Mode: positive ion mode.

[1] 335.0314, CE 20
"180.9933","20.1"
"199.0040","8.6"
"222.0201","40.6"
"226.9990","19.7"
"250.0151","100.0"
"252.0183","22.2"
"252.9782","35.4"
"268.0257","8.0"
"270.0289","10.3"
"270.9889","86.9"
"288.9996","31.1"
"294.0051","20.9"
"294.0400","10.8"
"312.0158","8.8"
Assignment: Likely inorganic or metal-containing ion. This scan alone may not settle the call.

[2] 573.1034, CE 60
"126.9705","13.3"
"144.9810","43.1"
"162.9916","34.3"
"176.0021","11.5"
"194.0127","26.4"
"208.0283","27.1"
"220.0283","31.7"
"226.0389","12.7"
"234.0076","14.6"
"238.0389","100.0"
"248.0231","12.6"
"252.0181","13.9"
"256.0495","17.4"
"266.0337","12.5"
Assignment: No formula scored well. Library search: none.

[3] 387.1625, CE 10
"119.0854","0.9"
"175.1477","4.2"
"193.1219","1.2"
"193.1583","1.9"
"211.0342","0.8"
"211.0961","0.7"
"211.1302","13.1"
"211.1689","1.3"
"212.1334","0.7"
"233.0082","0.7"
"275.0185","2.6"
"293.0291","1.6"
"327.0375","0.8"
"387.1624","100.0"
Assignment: Tentative composition C16H28NaO9+. This scan alone may not settle the call.
Peaks:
m/z 119.0854 C9H11+
m/z 175.1477 C13H19+
m/z 193.1219 C12H17O2+
m/z 193.1583 C13H21O+
m/z 211.0961 C11H15O4+
m/z 211.1302 C10H20NaO3+
m/z 211.1689 C13H23O2+
m/z 387.1624 precursor

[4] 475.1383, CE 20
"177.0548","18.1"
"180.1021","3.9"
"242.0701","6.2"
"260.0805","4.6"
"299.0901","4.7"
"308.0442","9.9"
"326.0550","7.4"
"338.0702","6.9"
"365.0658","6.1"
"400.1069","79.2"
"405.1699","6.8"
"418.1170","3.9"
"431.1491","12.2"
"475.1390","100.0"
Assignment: Mass differences fit CO2 to 431.1491, C2H5NO2 to 400.1069. Ranked ion formulas (unconfirmed): C19H27N2O10S+ (85% of fragment height). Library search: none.

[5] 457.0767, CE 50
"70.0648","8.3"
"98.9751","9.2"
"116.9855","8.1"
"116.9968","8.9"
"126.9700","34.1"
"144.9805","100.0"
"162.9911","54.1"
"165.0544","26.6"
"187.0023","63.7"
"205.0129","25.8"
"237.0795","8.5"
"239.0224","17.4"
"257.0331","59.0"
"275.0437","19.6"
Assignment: Probably not a sample metabolite as such: calcium adduct ion, CaC16H21N2O11+.

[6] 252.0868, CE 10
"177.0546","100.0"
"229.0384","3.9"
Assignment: Tentative composition C12H14NO5+.
Peaks:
m/z 177.0546 C10H9O3+ (C2H5NO2 lost)

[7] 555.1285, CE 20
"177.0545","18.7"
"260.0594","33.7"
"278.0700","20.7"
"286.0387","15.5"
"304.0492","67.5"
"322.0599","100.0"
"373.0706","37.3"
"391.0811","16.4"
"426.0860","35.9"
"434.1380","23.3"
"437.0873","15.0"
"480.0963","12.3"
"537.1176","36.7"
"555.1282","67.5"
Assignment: Mass differences fit H2O to 537.1176, C2H5NO2 to 480.0963, C5H7NO3 to 426.0860. Ranked ion formulas (unconfirmed): C30H20N4NaO6+ (97% of fragment height). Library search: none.

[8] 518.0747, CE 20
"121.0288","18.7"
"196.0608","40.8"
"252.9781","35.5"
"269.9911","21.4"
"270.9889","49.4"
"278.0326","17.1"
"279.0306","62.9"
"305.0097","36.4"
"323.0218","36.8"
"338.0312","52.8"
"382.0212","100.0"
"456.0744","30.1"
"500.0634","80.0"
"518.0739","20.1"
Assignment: Tentative composition C21H17ClF4N3O6+.
Peaks:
m/z 196.0608 C9H10NO4+
m/z 269.9911 C9H5ClN3O5+
m/z 270.9889 C11H3ClF3N2O+
m/z 278.0326 C12H9ClN3O3+
m/z 279.0306 C13H8FO6+
m/z 323.0218 C12H8ClF4N2O2+
m/z 456.0744 C20H15ClF4N3O3+ (CH2O3 lost)
m/z 500.0634 C21H15ClF4N3O5+ (H2O lost)
m/z 518.0739 precursor

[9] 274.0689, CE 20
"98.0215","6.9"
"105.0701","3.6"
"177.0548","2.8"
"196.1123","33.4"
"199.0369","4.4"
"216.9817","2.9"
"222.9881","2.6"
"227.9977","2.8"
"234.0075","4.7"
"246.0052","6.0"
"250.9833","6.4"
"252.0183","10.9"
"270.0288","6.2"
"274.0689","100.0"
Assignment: Tentative composition C12H13NNaO5+. This ion alone may not settle the call.

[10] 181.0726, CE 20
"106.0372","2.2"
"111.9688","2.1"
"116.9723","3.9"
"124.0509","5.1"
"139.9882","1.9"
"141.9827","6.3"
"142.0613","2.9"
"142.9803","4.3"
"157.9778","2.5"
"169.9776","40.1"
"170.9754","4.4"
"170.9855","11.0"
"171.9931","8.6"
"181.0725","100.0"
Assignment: Composition C7H9N4O2+; not identified further. This scan alone may not settle the call.

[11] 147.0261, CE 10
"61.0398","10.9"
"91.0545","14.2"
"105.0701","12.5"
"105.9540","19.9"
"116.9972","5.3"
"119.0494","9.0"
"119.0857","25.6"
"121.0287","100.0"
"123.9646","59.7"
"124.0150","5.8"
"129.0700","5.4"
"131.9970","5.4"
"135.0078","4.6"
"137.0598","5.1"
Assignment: No formula scored well. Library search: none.

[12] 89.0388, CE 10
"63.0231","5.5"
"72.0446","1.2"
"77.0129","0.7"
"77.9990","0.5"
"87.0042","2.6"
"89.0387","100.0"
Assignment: Low-mass fragments fit 63.0231 C5H3+. No formula scored well. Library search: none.

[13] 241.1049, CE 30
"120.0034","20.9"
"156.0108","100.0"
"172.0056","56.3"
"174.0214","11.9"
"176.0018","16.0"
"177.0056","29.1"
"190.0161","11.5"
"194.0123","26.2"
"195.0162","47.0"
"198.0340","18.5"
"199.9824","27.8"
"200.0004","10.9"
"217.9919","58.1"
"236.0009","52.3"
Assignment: No formula scored well. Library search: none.

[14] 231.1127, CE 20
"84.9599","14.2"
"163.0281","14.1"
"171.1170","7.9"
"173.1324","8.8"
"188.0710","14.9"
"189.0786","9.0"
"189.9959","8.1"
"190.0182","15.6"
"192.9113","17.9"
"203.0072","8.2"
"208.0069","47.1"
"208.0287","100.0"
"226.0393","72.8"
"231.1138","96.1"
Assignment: No formula scored well. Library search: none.

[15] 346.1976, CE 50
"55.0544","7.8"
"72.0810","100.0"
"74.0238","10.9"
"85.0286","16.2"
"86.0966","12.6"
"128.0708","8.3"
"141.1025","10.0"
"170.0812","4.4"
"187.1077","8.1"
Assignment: Likely formula C15H27N3O6 ([M+H]+, ion C15H28N3O6+).
Chance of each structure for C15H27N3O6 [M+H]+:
Val-Asp-Ile, CCC(C)C(NC(=O)C(CC(=O)O)NC(=O)C(N)C(C)C)C(=O)O: 0.20
Ile-Val-Asp, CCC(C)C(N)C(=O)NC(C(=O)NC(CC(=O)O)C(=O)O)C(C)C: 0.05
Val-Asp-Leu, CC(C)CC(NC(=O)C(CC(=O)O)NC(=O)C(N)C(C)C)C(=O)O: 0.04
Val-Ile-Asp, CCC(C)C(NC(=O)C(N)C(C)C)C(=O)NC(CC(=O)O)C(=O)O: 0.04
none of these: 0.67
Peaks:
m/z 55.0544 C4H7+
m/z 72.0810 C4H10N+
m/z 74.0238 C2H4NO2+
m/z 85.0286 C4H5O2+
m/z 86.0966 C5H12N+
m/z 128.0708 C6H10NO2+
m/z 141.1025 C7H13N2O+
m/z 170.0812 C8H12NO3+
m/z 187.1077 C8H15N2O3+

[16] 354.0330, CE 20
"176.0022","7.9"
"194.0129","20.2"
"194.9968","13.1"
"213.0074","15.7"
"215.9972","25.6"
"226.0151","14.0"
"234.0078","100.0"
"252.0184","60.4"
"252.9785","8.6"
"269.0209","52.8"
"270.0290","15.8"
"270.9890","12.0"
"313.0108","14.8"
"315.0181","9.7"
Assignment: No formula scored well. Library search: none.

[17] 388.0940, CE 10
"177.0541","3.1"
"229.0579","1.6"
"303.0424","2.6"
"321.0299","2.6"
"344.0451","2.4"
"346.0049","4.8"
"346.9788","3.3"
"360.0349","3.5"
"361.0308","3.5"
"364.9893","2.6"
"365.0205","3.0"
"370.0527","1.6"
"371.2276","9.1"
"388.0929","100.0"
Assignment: Composition C16H19N3NaO5S+; not identified further. This scan alone may not settle the call.

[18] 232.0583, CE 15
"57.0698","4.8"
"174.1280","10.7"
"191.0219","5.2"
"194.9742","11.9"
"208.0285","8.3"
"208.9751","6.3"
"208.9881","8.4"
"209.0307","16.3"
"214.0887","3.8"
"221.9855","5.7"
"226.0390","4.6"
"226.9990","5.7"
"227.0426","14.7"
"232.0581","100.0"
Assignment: Low-mass fragments fit 57.0698 C4H9+. No formula scored well. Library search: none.

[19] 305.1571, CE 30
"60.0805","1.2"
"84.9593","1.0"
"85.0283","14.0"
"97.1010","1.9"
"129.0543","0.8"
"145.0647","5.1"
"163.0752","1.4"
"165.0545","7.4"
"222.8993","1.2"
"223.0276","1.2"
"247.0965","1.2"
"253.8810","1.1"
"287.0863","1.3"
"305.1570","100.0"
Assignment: [M+Na]+ of C12H26O7, probably Hexaethylene glycol, OCCOCCOCCOCCOCCOCCO. Class: Organooxygen compounds. This ion alone may not settle the call.
Peaks:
m/z 85.0283 C4H5O2+
m/z 97.1010 C7H13+
m/z 129.0543 C6H9O3+
m/z 145.0647 C10H9O+
m/z 163.0752 C10H11O2+
m/z 305.1570 precursor

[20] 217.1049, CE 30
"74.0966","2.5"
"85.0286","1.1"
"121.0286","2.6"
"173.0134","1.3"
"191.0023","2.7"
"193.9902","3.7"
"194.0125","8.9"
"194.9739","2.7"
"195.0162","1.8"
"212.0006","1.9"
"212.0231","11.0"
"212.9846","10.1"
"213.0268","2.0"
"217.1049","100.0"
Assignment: Low-mass fragments fit 74.0966 C4H12N+. No formula scored well. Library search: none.

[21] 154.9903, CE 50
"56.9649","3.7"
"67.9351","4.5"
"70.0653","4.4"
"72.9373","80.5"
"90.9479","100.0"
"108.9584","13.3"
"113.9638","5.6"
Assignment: Likely inorganic or metal-containing ion.

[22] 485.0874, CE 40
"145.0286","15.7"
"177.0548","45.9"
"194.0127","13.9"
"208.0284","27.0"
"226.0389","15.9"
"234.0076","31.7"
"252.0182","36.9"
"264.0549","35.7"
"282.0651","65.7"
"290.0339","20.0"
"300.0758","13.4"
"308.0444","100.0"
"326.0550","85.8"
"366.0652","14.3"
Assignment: Likely metal adduct ion.

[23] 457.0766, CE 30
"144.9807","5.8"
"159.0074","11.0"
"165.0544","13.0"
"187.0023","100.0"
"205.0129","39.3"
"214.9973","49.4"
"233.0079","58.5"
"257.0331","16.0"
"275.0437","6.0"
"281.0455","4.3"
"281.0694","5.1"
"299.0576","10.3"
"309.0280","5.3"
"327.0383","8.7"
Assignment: Likely metal adduct ion.

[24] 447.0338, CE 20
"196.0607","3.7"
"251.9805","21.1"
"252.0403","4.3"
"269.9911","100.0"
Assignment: Likely inorganic or metal-containing ion. This scan alone may not settle the call.

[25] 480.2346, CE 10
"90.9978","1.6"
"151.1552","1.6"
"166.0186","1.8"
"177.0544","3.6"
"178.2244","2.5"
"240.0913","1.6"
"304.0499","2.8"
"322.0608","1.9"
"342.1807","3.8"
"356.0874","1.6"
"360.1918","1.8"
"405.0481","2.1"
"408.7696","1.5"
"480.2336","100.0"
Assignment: Composition C23H34N3O8+; not identified further. This scan alone may not settle the call.

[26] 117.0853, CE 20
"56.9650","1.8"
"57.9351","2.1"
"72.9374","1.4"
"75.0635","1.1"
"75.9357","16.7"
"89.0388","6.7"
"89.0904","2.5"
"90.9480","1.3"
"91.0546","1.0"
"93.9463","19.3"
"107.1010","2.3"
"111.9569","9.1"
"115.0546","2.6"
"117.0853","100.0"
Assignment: Mass differences fit CO to 89.0904. No formula scored well. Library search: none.

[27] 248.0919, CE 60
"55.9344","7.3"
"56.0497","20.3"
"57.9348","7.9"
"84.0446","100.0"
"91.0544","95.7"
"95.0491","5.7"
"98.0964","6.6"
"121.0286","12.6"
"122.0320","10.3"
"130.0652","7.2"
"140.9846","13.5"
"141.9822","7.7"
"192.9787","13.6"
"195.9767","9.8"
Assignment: Tentative composition C13H14NO4+.
Peaks:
m/z 56.0497 C3H6N+
m/z 84.0446 C4H6NO+
m/z 91.0544 C7H7+
m/z 95.0491 C6H7O+
m/z 121.0286 C7H5O2+
m/z 130.0652 C9H8N+

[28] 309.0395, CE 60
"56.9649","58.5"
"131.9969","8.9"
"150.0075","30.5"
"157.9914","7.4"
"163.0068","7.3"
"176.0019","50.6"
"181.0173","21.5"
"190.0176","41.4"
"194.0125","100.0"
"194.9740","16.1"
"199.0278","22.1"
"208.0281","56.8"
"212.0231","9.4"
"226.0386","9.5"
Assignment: Probably not a sample metabolite as such: calcium adduct ion, CaC8H16N3O5Cl+.

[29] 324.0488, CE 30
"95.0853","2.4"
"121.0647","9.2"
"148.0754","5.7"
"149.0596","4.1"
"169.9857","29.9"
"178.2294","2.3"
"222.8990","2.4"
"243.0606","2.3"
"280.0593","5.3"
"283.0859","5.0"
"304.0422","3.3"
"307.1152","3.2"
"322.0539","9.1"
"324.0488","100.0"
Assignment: Mass differences fit HF to 304.0422, CO2 to 280.0593. Low-mass fragments fit 121.0647 C8H9O+, 95.0853 C7H11+. No formula scored well. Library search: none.

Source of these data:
Study organism: Homo sapiens
Data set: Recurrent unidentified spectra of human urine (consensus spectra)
